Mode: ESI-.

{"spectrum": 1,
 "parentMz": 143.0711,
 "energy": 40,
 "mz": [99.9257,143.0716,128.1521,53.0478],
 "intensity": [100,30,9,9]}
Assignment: Tentative composition C7H11O3-. The spectrum may be mixed. tR 592 s.

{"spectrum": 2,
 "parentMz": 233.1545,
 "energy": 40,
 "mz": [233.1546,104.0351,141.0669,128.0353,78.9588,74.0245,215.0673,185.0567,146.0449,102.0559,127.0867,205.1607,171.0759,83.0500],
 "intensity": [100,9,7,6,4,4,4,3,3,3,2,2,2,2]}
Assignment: Tentative composition C15H21O2-. tR 592 s.

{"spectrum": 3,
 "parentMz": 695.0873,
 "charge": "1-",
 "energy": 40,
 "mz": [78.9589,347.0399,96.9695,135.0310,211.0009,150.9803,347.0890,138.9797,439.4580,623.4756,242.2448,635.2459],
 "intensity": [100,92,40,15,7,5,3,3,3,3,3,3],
 "ann": ["O3P-","","H2O4P-","C5H3N4O-","C5H8O7P-","C3H4O5P-","","","","","",""]}
Assignment: Tentative composition C20H25N8O16P2-. This ion alone may not settle the call. tR 592 s.

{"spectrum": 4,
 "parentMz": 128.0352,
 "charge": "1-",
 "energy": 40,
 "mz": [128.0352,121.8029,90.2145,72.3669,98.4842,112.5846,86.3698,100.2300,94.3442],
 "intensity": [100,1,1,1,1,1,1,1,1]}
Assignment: Ion formula C5H6NO3-; adduct and structure open. A better scan would help confirm this. tR 592 s.

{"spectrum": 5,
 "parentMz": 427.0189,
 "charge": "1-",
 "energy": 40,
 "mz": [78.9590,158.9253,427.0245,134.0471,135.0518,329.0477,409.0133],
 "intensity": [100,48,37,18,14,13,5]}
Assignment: Reads as inorganic or metal-containing ion. The spectrum may be mixed. tR 593 s.

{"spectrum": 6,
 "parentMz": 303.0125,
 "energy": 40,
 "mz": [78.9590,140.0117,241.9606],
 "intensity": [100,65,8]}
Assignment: Reads as inorganic or metal-containing ion. tR 593 s.

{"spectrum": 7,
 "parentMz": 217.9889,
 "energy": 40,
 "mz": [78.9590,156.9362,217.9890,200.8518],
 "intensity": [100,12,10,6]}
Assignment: Reads as inorganic or metal-containing ion. tR 593 s.

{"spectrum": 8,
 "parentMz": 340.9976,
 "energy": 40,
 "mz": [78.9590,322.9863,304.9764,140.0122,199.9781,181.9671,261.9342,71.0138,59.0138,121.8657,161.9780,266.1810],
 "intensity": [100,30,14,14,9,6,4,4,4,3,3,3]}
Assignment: Reads as inorganic or metal-containing ion. tR 594 s.

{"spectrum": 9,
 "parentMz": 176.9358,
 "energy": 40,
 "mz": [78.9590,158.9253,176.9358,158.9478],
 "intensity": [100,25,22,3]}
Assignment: Reads as inorganic or metal-containing ion. tR 594 s.

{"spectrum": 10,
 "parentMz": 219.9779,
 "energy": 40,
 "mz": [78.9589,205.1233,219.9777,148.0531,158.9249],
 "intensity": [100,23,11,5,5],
 "ann": ["O3P-","","precursor","","HO6P2- (loss of C2H7NO)"]}
Assignment: [M-H]- of C2H9NO7P2; best candidate, uncertain: 2-aminoethyl phosphono hydrogen phosphate, NCCOP(=O)(O)OP(=O)(O)O. The spectrum may be mixed. tR 594 s.
Chance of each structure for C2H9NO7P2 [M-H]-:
2-aminoethyl phosphono hydrogen phosphate, NCCOP(=O)(O)OP(=O)(O)O (50%)
none of these (50%)

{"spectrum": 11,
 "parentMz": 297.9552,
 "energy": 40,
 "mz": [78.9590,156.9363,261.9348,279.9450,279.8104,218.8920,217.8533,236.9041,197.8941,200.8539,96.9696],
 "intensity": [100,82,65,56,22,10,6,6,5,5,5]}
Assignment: Reads as inorganic or metal-containing ion. tR 595 s.

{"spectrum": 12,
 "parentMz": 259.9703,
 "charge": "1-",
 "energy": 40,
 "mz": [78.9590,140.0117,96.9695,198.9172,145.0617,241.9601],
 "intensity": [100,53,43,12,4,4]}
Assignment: Reads as inorganic or metal-containing ion. tR 595 s.

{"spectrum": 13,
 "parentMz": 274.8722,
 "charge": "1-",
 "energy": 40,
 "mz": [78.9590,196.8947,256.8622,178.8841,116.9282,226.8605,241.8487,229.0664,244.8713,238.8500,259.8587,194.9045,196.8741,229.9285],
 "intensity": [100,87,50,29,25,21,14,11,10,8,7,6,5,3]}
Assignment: Reads as inorganic or metal-containing ion. tR 595 s.

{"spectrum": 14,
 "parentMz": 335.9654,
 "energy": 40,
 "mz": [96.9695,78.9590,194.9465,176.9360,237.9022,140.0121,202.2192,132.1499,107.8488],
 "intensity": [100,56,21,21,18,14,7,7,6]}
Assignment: Reads as inorganic or metal-containing ion. tR 595 s.

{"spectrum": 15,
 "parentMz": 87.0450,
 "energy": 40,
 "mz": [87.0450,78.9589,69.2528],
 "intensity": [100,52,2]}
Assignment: Tentative composition C4H7O2-. A better scan would help confirm this. tR 597 s.

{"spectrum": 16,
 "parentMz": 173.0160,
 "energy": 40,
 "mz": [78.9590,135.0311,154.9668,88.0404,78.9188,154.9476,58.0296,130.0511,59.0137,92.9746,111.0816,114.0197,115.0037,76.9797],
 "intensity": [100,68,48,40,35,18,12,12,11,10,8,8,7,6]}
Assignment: No confident match or formula. tR 598 s.

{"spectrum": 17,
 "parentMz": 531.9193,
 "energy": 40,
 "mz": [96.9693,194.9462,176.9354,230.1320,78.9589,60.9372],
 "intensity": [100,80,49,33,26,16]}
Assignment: Reads as inorganic or metal-containing ion. tR 598 s.

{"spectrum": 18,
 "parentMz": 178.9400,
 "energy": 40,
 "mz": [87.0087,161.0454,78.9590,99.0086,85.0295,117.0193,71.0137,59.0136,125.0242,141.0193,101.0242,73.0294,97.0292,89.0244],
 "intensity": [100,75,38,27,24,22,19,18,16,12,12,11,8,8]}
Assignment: No confident match or formula. The spectrum may be mixed. tR 599 s.

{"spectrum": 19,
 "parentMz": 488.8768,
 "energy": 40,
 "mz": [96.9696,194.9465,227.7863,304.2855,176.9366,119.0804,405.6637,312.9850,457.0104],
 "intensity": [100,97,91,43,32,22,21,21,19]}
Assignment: Reads as inorganic or metal-containing ion. tR 599 s.

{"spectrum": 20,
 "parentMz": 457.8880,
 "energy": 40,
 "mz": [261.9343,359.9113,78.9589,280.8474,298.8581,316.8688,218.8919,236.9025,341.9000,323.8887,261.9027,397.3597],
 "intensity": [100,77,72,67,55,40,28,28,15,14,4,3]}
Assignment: Reads as inorganic or metal-containing ion. tR 599 s.

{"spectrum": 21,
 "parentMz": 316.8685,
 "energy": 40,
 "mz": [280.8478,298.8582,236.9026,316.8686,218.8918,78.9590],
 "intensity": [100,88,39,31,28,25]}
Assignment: Reads as inorganic or metal-containing ion. tR 599 s.

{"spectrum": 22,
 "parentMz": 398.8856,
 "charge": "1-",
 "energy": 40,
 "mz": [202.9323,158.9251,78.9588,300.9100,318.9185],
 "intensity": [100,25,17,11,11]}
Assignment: Reads as inorganic or metal-containing ion. tR 599 s.

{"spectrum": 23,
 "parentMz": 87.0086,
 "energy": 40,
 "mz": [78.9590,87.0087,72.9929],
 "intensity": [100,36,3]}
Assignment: C3H3O3-; most likely C3H4O3 as [M-H]-. No structure assigned. The spectrum may be mixed. tR 600 s.

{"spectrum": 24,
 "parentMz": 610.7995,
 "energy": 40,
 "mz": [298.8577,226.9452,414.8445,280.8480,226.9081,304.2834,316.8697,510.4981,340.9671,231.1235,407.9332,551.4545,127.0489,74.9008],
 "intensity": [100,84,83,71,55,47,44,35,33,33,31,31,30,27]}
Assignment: Reads as inorganic or metal-containing ion. tR 601 s.

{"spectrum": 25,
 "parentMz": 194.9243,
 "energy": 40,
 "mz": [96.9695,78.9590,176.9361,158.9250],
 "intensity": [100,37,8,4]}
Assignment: Reads as inorganic or metal-containing ion. The spectrum may be mixed. tR 601 s.

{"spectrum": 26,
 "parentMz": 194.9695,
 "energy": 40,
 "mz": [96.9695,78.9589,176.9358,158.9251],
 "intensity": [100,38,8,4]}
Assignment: Reads as inorganic or metal-containing ion. The spectrum may be mixed. tR 601 s.

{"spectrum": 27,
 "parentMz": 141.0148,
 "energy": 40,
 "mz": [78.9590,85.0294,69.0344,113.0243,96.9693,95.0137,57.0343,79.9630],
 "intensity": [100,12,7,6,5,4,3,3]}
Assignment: Unassigned. The spectrum may be mixed. tR 601 s.

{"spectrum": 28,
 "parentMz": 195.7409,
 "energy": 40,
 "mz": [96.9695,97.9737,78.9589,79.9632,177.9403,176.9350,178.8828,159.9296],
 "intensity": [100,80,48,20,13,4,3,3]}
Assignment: Reads as inorganic or metal-containing ion. The spectrum may be mixed. tR 601 s.

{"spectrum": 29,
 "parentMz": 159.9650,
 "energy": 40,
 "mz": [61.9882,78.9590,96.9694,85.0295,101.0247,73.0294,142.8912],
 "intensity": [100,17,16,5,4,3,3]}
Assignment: Probably not a sample metabolite as such: salt cluster ion, H3NO7P-. tR 601 s.

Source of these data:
Acquired on: Thermo Q Exactive HF-X Orbitrap
Preparation in this study: Tissue (10 mg) extracted in 80% methanol with heavy-labelled internal standards; HILIC ZIC-pHILIC pH 9; Q Exactive HF-X, positive/negative polarity switching, full MS; pooled QC injected regularly.
Run type: pooled QC
Method: data-dependent MS/MS, negative mode
Sample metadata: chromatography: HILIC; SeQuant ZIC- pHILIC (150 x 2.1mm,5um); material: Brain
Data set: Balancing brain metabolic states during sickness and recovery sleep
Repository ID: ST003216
